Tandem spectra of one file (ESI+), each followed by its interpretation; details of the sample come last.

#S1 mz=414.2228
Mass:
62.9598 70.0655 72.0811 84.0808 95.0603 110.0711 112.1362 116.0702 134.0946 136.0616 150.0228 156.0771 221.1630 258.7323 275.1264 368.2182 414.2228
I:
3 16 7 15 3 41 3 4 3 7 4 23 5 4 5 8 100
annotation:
- [C4H8N+] [C4H10N+] [C5H10N+] [C5H7N2+] [C5H8N3+] - [C5H10NO2+] - - - [C6H10N3O2+] - - [C16H19O4+] [C18H30N3O5+ (CH2O2 lost)] [C19H32N3O7+ (precursor)]
Result: Ion C19H32N3O7+, likely [M+H]+ of C19H31N3O7; structure open. Likely class: Carboxylic acids and derivatives. A better scan would help confirm this. Estimated probability 0.78. Retention 124 s.

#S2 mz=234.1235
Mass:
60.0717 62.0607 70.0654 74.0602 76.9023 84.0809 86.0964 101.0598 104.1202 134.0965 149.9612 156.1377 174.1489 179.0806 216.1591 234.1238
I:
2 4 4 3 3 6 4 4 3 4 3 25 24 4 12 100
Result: The ion is C12H16N3O2+. A better scan would help confirm this. Retention 124 s.

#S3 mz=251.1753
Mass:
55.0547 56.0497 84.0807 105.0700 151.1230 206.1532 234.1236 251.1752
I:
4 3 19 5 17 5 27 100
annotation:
[C4H7+] [C3H6N+] [C5H10N+] [C8H9+] [C9H15N2+] [C13H20NO+ (CH3NO lost)] - [C14H23N2O2+ (precursor)]
Result: Best ion formula, uncertain: C14H23N2O2+. A better scan would help confirm this. Estimated probability 0.87. Retention 124 s.
Chance of each structure for C14H24N2O3 [M+H-H2O]+: tert-butyl 3-(cyclopropylcarbamoyl)piperidine-1-carboxylate, CC(C)(C)OC(=O)N1CCCC(C(=O)NC2CC2)C1: 13%; not listed: 87%

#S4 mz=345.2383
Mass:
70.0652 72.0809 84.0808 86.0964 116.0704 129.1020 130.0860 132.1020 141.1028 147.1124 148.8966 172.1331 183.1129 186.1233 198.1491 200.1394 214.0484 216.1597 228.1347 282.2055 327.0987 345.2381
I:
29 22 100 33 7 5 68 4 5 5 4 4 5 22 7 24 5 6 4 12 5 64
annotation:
[C4H8N+] [C4H10N+] [C5H10N+] [C5H12N+] [C5H10NO2+] [C6H13N2O+] [C6H12NO2+] [C6H14NO2+] [C7H13N2O+] [C6H15N2O2+] - [C9H18NO2+] [C9H15N2O2+] - [C11H20NO2+] - - [C11H22NO3+] - [C16H28NO3+ (CH5NO2 lost)] - [C17H33N2O5+ (precursor)]
Result: Ion C17H33N2O5+, likely [M+H]+ of C17H32N2O5; structure open. Estimated probability 0.79. Retention 125 s.
Chance of each structure for C17H32N2O5 [M+H]+: NCCCCC(NC(=O)CCCCCCCCCC(=O)O)C(=O)O (in silico): 15%; not listed: 85%

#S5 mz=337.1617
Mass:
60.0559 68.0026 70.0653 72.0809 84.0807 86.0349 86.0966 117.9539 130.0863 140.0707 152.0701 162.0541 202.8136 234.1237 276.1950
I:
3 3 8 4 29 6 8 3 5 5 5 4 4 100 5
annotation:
- - [C4H8N+] - [C5H10N+] - [C5H12N+] - [C6H12NO2+] [C7H10NO2+] [C8H10NO2+] - - [C12H16N3O2+] -
Result: Best ion formula, uncertain: C14H21N6O4+. Another ion of the same compound would help confirm this. Estimated probability 0.63. Retention 125 s.

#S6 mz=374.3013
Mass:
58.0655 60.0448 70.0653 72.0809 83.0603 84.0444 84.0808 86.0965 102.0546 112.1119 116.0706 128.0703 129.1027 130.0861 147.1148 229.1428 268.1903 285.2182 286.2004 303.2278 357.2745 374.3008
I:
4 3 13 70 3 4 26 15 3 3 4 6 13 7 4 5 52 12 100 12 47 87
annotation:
- - [C4H8N+] [C4H10N+] - [C4H6NO+] [C5H10N+] [C5H12N+] - - - [C6H10NO2+] [C6H13N2O+] [C6H12NO2+] - [C12H21O4+] - - [C15H28NO4+ (C4H12N2 lost)] [C15H31N2O4+ (C4H9N lost)] [C19H37N2O4+ (NH3 lost)] [C19H40N3O4+ (precursor)]
Result: Ion C19H40N3O4+, likely [M+H]+ of C19H39N3O4; structure open. Estimated probability 0.80. Retention 125 s.
Chance of each structure for C19H39N3O4 [M+H]+: NCCCCNCCCNC(=O)CCCCCCCC(=O)OCCCO (in silico): 9%; NCCCCNCCCNC(=O)CC(O)CCCCCCCCC(=O)O (in silico): 4%; not listed: 87%

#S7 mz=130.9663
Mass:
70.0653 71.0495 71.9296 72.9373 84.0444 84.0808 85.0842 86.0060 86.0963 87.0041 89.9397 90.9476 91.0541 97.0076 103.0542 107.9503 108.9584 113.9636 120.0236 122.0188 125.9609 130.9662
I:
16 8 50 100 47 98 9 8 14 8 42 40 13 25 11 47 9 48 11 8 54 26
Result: Likely inorganic or metal-containing ion. Estimated probability 0.80. Retention 126 s.

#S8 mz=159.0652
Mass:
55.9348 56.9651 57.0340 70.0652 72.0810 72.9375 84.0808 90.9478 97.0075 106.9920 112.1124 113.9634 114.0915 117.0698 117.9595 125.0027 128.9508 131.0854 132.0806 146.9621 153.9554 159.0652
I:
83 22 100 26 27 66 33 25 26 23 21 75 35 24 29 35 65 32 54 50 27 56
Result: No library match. Formula: undetermined. Fragments with one fitting formula: 57.0340 C3H5O+. Retention 127 s.

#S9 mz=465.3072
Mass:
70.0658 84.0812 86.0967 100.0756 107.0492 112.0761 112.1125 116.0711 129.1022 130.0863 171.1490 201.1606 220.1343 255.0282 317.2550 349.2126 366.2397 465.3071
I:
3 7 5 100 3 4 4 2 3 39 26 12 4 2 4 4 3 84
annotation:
- [C5H10N+] [C5H12N+] [C5H10NO+] - - - - - [C6H12NO2+] [C9H19N2O+] - - - - [C19H29N2O4+] - [C24H41N4O5+ (precursor)]
Result: Best ion formula, uncertain: C24H41N4O5+. A better scan would help confirm this. Estimated probability 0.72. Retention 127 s.

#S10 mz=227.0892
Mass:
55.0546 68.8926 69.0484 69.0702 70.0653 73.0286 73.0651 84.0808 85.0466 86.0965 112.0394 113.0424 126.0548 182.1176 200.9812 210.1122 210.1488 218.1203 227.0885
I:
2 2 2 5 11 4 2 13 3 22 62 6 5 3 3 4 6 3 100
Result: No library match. Formula: undetermined. Fragments with one fitting formula: 84.0808 C5H10N+, 73.0286 C3H5O2+, 70.0653 C4H8N+, 69.0702 C5H9+. Often a marker: 84.0808 (lysine or pipecolate immonium), 70.0653 (proline immonium); isomers are possible. Retention 128 s.

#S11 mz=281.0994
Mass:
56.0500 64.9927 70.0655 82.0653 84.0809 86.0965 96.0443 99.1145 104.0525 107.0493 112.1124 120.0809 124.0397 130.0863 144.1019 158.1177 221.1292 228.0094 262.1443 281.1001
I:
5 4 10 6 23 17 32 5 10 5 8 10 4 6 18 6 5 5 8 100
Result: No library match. Formula: undetermined. Fragments with one fitting formula: 144.1019 C7H14NO2+, 130.0863 C6H12NO2+, 124.0397 C6H6NO2+, 120.0809 C8H10N+, 107.0493 C7H7O+, 96.0443 C5H6NO+, 86.0965 C5H12N+, 84.0809 C5H10N+, 82.0653 C5H8N+, 70.0655 C4H8N+, 56.0500 C3H6N+. Often a marker: 120.0809 (phenylalanine immonium), 86.0965 (leucine or isoleucine immonium), 84.0809 (lysine or pipecolate immonium); isomers are possible. Retention 128 s.

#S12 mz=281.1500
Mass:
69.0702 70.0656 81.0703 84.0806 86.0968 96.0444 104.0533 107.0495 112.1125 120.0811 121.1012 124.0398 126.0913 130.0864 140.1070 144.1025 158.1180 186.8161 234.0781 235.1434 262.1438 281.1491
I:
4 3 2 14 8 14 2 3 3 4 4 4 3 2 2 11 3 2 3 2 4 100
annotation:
[C5H9+] [C4H8N+] [C6H9+] [C5H10N+] [C5H12N+] [C5H6NO+] - [C7H7O+] [C7H14N+] [C8H10N+] [C9H13+] [C6H6NO2+] [C7H12NO+] [C6H12NO2+] [C8H14NO+] [C7H14NO2+] [C8H16NO2+] - - [C13H19N2O2+ (CH2O2 lost)] - [C14H21N2O4+ (precursor)]
Result: Best ion formula, uncertain: C14H21N2O4+. A better scan would help confirm this. Estimated probability 0.72. Retention 129 s.

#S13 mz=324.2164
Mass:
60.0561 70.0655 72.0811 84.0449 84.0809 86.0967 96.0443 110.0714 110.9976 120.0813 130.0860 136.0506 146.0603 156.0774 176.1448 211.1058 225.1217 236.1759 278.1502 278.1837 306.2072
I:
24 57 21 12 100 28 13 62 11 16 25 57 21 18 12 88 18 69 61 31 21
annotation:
- [C4H8N+] [C4H10N+] [C4H6NO+] [C5H10N+] [C5H12N+] [C5H6NO+] - - [C8H10N+] [C6H12NO2+] - [C9H8NO+] - - - - [C15H24O2+•] [C16H22O4+•] - [C18H28NO3+ (H2O lost)]
Result: The ion is C18H30NO4+. A better scan would help confirm this. Estimated probability 0.91. Retention 129 s.
Chance of each structure for C18H29NO4 [M+H]+: CCCCCC(O)C=CCN(C)CC(O)c1ccc(O)c(O)c1: 11%; Cicloprolol, CC(C)NCC(O)COc1ccc(OCCOCC2CC2)cc1: 6%; CC=CC(O)C(C(=O)N1CCCCC1C(=O)O)C1CCCCC1: 4%; not listed: 79%

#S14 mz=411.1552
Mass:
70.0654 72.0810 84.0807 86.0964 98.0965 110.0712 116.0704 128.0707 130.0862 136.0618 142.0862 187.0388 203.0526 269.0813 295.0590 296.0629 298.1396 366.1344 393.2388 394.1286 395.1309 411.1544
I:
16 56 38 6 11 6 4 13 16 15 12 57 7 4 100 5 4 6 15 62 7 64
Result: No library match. Ranked ion formulas (unconfirmed): C22H23N2O6+ 0.55. If C22H23N2O6+: peaks explained: 394.1286 C22H20NO6+, 366.1344 C21H20NO5+, 295.0590 C17H11O5+, 269.0813 C16H13O4+, 187.0388 C11H7O3+, 142.0862 C7H12NO2+, 130.0862 C6H12NO2+, 128.0707 C6H10NO2+, 98.0965 C6H12N+, 86.0964 C5H12N+, 84.0807 C5H10N+, 72.0810 C4H10N+, 70.0654 C4H8N+. Precursor loses NH3 to 394.1286. Retention 129 s.

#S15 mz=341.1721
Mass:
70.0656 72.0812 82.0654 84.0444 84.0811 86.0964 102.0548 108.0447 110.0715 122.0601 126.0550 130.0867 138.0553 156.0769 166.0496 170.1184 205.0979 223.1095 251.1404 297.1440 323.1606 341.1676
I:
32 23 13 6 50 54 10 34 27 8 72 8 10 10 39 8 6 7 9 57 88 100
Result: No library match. Formula: undetermined. Fragments with one fitting formula: 156.0769 C6H10N3O2+, 138.0553 C7H8NO2+, 130.0867 C6H12NO2+, 126.0550 C6H8NO2+, 122.0601 C7H8NO+, 108.0447 C6H6NO+, 102.0548 C4H8NO2+, 86.0964 C5H12N+, 84.0811 C5H10N+, 84.0444 C4H6NO+, 82.0654 C5H8N+, 72.0812 C4H10N+, 70.0656 C4H8N+. Often a marker: 86.0964 (leucine or isoleucine immonium), 84.0811 (lysine or pipecolate immonium), 70.0656 (proline immonium); isomers are possible. Retention 130 s.

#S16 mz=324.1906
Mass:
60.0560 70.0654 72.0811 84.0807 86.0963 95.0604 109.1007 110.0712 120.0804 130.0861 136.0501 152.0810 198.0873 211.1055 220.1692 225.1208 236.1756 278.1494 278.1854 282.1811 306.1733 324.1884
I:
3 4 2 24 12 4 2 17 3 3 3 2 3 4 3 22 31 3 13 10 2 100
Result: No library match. Formula: undetermined. Precursor loses C2H2O to 282.1811, CH2O2 to 278.1854, C2H6O to 278.1494. Fragments with one fitting formula: 130.0861 C6H12NO2+, 120.0804 C8H10N+, 110.0712 C5H8N3+, 109.1007 C8H13+, 95.0604 C5H7N2+, 86.0963 C5H12N+, 84.0807 C5H10N+, 72.0811 C4H10N+, 70.0654 C4H8N+. Often a marker: 110.0712 (histidine immonium), 86.0963 (leucine or isoleucine immonium), 84.0807 (lysine or pipecolate immonium); isomers are possible. Retention 130 s.

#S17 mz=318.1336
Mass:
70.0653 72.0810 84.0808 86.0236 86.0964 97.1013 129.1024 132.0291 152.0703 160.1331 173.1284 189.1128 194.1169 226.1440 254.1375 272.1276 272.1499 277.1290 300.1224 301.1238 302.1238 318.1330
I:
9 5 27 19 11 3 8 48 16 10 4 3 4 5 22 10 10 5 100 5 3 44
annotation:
[C4H8N+] [C4H10N+] [C5H10N+] [C3H4NO2+] [C5H12N+] - - [C4H6NO4+] [C8H10NO2+] - - - - - - [C16H18NO3+ (CH2O2 lost)] - - [C17H18NO4+ (H2O lost)] - - [C17H20NO5+ (precursor)]
Result: Best ion formula, uncertain: C17H20NO5+. A better scan would help confirm this. Estimated probability 0.69. Retention 131 s.

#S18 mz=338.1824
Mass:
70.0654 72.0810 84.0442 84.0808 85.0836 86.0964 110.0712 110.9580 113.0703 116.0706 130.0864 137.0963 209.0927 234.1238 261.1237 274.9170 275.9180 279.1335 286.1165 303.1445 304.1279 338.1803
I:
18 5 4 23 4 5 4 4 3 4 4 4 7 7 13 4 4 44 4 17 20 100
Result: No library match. Formula: undetermined. Precursor loses H2O + NH3 to 303.1445. Fragments with one fitting formula: 137.0963 C9H13O+, 130.0864 C6H12NO2+, 116.0706 C5H10NO2+, 113.0703 C5H9N2O+, 110.0712 C5H8N3+, 86.0964 C5H12N+, 84.0808 C5H10N+, 84.0442 C4H6NO+, 72.0810 C4H10N+, 70.0654 C4H8N+. Often a marker: 84.0808 (lysine or pipecolate immonium), 70.0654 (proline immonium); isomers are possible. Retention 132 s.

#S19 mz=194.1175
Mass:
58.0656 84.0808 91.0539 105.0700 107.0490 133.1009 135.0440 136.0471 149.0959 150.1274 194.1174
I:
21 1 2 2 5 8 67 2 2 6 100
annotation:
[C3H8N+] - - - [C7H7O+ (C4H9NO lost)] [C10H13+ (CH3NO2 lost)] [C8H7O2+ (C3H9N lost)] - - [C10H16N+ (CO2 lost)] [C11H16NO2+ (precursor)]
Result: Tentatively (4-carboxyphenyl)methyl-trimethylazanium, C[N+](C)(C)Cc1ccc(C(=O)O)cc1 or a related isomer (C11H16NO2, [M]+). Estimated probability 0.52. Retention 132 s.
Chance of each structure for C11H16NO2 [M]+: (4-carboxyphenyl)methyl-trimethylazanium, C[N+](C)(C)Cc1ccc(C(=O)O)cc1: 48%; (3-carboxyphenyl)methyl-trimethylazanium, C[N+](C)(C)Cc1cccc(C(=O)O)c1: 6%; not listed: 46%

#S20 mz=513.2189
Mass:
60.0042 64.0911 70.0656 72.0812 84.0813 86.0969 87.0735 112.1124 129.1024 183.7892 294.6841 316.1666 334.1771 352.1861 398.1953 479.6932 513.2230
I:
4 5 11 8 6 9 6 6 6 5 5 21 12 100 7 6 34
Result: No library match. Ranked ion formulas (unconfirmed): C25H34N2NaO8+ 0.17. Fragments with one fitting formula: 129.1024 C6H13N2O+, 112.1124 C7H14N+, 86.0969 C5H12N+, 84.0813 C5H10N+, 72.0812 C4H10N+, 70.0656 C4H8N+. Retention 132 s.

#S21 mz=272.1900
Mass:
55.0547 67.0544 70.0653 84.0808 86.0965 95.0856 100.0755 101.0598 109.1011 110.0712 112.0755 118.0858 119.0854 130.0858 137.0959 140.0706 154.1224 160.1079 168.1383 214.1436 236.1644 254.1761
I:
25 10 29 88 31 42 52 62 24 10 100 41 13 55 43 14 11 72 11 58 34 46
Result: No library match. Formula: undetermined. Fragments with one fitting formula: 110.0712 C5H8N3+, 109.1011 C8H13+, 95.0856 C7H11+, 86.0965 C5H12N+, 84.0808 C5H10N+, 70.0653 C4H8N+, 67.0544 C5H7+, 55.0547 C4H7+. Often a marker: 86.0965 (leucine or isoleucine immonium), 84.0808 (lysine or pipecolate immonium), 70.0653 (proline immonium); isomers are possible. Retention 133 s.

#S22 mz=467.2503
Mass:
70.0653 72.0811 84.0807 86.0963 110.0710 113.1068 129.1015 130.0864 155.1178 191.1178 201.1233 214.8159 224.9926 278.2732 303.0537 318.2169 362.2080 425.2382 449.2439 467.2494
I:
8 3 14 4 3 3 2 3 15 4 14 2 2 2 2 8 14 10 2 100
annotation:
[C4H8N+] [C4H10N+] [C5H10N+] [C5H12N+] [C5H8N3+] [C6H13N2+] [C6H13N2O+] [C6H12NO2+] [C8H15N2O+] [C11H15N2O+] [C9H17N2O3+] - - - - [C18H28N3O2+] [C19H28N3O4+] [C20H33N4O6+ (C2H2O lost)] - [C22H35N4O7+ (precursor)]
Result: Best ion formula, uncertain: C22H35N4O7+. A better scan would help confirm this. Estimated probability 0.73. Retention 133 s.

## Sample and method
Species: Mus musculus
Acquired on: Q Exactive
This injection: extract: methanol-water (1:1); sleep: sleep deprivation; strain: C57BL/6N; method: C18 reverse phase, positive mode, Q Exactive; latitude and longitude as deposited: 42.06 N, 87.67 W; material: stool; time: post stress; treatment: BBS (control)
Data set: ONR Primary - Stool
